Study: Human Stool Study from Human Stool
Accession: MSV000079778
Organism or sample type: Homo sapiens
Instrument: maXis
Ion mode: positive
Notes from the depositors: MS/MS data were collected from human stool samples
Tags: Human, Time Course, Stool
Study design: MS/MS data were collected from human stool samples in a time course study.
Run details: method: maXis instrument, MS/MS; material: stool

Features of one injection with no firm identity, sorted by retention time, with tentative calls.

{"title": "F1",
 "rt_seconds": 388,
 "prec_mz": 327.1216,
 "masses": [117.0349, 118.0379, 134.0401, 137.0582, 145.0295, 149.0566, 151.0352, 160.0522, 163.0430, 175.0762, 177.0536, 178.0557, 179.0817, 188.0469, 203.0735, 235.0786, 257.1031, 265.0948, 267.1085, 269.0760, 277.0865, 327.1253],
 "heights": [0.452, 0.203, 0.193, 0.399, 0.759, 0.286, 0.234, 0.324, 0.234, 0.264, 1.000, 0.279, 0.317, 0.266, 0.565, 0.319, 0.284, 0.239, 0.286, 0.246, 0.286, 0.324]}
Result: Ion C19H19O5+, likely [M+H]+ of C19H18O5; structure open. Much of the strong signal is not assigned to this ion.

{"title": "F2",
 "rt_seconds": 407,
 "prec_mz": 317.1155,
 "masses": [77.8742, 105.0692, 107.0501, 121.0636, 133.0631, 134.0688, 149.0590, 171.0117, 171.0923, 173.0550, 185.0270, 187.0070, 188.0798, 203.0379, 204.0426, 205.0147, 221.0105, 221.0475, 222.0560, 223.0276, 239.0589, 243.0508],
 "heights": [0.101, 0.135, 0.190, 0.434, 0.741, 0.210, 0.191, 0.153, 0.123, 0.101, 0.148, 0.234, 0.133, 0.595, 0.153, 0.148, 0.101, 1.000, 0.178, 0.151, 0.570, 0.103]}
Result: Best ion formula, uncertain: C19H18NaO3+. Another ion of the same compound would help confirm this. Much of the strong signal is not assigned to this ion.

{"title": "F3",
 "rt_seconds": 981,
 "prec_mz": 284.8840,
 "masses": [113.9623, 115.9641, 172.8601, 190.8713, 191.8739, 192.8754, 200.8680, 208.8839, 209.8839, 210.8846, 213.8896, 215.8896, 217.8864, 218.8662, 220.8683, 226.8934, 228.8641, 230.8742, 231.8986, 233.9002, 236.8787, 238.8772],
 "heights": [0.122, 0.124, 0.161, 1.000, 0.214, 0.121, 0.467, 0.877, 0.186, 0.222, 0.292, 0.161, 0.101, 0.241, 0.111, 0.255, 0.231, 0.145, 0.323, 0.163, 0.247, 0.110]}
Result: Precursor loses CH2O2 to 238.8772, CH4S to 236.8787, CH2O2 + H2O to 220.8683, C2H2O3 to 210.8846.
